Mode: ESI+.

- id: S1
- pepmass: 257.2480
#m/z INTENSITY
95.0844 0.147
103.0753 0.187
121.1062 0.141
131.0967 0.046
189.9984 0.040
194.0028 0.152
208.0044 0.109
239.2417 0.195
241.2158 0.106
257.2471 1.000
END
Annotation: Tentative composition C16H33O2+. Retention 7.2 min.

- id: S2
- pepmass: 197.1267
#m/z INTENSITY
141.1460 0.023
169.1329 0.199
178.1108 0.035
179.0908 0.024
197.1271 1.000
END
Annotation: Losses from the precursor: CO to 169.1329. Likely formula C10H16N2O2 ([M+H]+, ion C10H17N2O2+). This scan alone may not settle the call. Retention 7.1 min.

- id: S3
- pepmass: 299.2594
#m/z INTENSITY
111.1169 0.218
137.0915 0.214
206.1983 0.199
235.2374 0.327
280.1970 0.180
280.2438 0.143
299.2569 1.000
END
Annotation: Tentative composition C18H35O3+. This scan alone may not settle the call. Retention 6.6 min.

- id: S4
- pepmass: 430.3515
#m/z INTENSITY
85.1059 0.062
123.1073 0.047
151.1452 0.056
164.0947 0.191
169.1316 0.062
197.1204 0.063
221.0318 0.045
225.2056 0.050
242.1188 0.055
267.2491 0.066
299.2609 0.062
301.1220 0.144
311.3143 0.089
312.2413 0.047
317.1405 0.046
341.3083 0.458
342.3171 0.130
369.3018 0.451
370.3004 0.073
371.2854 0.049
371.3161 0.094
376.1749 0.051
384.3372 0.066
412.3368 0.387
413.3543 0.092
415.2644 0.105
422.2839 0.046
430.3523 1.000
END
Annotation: Candidate ion formulas, none certain: C24H48NO5+ (score 0.46, explains 55%). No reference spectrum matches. Retention 6.8 min.

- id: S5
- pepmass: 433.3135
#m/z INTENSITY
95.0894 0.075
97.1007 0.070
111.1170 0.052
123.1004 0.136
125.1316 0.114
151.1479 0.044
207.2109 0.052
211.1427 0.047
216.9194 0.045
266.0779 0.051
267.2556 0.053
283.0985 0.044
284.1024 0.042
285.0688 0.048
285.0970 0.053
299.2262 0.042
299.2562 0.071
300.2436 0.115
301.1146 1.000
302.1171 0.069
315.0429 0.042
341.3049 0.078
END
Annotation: Fragments with one fitting formula: 125.1316 C9H17+, 111.1170 C8H15+, 97.1007 C7H13+. No formula scored well. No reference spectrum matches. Retention 7.4 min.

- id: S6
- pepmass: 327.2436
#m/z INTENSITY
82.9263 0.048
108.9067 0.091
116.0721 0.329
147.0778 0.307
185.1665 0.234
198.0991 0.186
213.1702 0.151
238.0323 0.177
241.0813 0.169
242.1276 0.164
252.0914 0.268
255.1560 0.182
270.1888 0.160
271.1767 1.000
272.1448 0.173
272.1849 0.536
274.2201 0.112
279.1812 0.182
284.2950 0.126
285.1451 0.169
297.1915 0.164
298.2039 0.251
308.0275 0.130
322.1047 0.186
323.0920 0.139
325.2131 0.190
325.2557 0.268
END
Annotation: Tentative composition C21H31N2O+. This scan alone may not settle the call. Retention 6.2 min.

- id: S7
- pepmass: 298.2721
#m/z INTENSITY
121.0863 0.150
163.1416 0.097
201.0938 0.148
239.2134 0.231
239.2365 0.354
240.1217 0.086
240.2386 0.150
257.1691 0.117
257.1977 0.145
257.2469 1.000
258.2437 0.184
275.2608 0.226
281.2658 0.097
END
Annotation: Tentative composition C18H36NO2+. Retention 7.7 min.

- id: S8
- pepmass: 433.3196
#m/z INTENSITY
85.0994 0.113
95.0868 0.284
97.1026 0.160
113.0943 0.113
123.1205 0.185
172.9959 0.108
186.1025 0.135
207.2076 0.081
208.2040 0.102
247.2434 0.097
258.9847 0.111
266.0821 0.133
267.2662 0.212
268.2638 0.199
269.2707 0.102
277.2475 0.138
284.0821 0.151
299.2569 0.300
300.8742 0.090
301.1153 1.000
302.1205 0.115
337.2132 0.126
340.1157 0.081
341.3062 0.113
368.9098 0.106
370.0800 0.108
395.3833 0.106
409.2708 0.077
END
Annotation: Fragments with one fitting formula: 97.1026 C7H13+, 95.0868 C7H11+, 85.0994 C6H13+. No formula scored well. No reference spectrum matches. Retention 7.0 min.

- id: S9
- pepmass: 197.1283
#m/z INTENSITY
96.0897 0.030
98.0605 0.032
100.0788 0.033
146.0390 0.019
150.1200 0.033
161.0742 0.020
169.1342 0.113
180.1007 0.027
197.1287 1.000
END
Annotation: Losses from the precursor: NH3 to 180.1007, CO to 169.1342. Likely formula C10H16N2O2 ([M+H]+, ion C10H17N2O2+). Retention 6.3 min.
Chance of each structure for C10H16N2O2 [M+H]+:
- CCCC1NC(=O)C2CCCN2C1=O (11%)
- 3-cyclopropyl-6-propan-2-ylpiperazine-2,5-dione, CC(C)C1NC(=O)C(C2CC2)NC1=O (4%)
- something else (85%)

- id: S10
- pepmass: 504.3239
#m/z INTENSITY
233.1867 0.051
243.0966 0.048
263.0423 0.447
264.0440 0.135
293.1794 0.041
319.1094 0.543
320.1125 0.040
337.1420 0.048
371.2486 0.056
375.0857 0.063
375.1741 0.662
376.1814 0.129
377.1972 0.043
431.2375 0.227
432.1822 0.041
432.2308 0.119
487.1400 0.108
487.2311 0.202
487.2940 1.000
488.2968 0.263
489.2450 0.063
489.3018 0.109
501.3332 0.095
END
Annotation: Losses from the precursor: NH3 to 487.2940. Tentative composition C29H47NO4P+. Retention 6.9 min.
Chance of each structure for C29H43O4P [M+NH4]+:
- CC(C)(C)c1cc2c(c(C(C)(C)C)c1)OP(=O)(O)Oc1c(cc(C(C)(C)C)cc1C(C)(C)C)C2 (47%)
- something else (53%)

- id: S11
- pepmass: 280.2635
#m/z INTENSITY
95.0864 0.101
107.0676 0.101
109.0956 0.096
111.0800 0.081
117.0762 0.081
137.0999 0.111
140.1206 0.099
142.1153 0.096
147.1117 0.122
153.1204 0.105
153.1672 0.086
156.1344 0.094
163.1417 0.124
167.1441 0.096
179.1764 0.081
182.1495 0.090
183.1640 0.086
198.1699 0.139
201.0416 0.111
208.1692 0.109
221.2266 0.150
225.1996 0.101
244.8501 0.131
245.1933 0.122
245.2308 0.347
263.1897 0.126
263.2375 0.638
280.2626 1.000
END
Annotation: Losses from the precursor: NH3 to 263.2375. Tentatively the lipid FA 18:2 amide (C18H33NO, [M+H]+). Retention 6.8 min.

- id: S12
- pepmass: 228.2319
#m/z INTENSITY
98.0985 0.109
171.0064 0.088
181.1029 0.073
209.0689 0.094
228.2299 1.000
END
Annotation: Tentative composition C14H30NO+. Retention 7.3 min.

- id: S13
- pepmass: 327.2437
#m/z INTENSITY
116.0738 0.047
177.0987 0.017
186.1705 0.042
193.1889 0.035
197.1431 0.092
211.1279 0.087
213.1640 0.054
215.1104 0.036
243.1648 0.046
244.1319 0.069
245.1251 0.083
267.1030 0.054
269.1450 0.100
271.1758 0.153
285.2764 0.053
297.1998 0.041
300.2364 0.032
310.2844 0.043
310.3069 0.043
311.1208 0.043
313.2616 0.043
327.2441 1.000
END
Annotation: Tentative composition C21H31N2O+. This scan alone may not settle the call. Retention 6.3 min.

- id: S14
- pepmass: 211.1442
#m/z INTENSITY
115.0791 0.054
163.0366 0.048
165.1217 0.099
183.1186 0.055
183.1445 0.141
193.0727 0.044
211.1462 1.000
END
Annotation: The ion is C11H19N2O2+. This scan alone may not settle the call. Retention 7.7 min.

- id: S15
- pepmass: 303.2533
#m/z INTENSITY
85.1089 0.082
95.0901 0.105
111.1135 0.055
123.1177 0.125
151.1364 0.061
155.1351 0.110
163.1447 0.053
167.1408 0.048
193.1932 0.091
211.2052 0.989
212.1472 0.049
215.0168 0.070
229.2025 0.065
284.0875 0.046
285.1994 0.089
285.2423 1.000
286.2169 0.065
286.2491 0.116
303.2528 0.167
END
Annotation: Losses from the precursor: H2O to 285.2423. Tentatively the lipid MG 14:0 (C17H34O4, [M+H]+). This scan alone may not settle the call. Retention 6.5 min.

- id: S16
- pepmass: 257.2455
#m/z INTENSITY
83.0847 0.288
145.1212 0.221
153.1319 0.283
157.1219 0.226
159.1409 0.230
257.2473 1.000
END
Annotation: Tentative composition C16H33O2+. Retention 7.7 min.
Chance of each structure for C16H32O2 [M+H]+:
- Octyl octanoate, CCCCCCCCOC(=O)CCCCCCC (37%)
- something else (63%)

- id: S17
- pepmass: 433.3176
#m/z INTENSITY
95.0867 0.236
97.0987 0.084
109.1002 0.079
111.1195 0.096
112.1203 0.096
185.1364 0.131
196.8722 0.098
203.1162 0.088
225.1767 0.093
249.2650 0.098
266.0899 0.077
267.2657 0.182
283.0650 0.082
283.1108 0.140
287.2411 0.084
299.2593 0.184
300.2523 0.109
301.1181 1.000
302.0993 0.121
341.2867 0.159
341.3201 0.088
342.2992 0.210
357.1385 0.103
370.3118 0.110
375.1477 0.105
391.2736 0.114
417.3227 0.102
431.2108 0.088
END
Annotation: Losses from the precursor: C3H6 to 391.2736. Fragments with one fitting formula: 95.0867 C7H11+. No formula scored well. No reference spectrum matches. Retention 7.6 min.

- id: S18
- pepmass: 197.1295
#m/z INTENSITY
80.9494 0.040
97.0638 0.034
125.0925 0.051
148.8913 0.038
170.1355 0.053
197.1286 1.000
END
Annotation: Tentative composition C10H17N2O2+. This scan alone may not settle the call. Retention 7.6 min.

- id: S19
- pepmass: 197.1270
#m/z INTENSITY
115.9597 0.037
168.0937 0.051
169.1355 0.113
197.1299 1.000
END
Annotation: The ion is C10H17N2O2+. This scan alone may not settle the call. Retention 6.7 min.

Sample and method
Species: Staphylococcus caprae
Mass spectrometer: maXis
Study design: Staphylococcus strains isolated from healthy human skin were cultured and their extracts analysed by LC-MS/MS. The data were used to find non-ribosomal peptides (e.g. lugdunin) by matching spectra to genomes. Some extracts were cleaned with a phospholipid removal kit and others were not.
Sample: material: bacterial culture supernatant extract; extract: methanol; setting: healthy human skin isolate; medium: Tryptic Soy Broth
Title: Staphylococcus healthy skin isolates
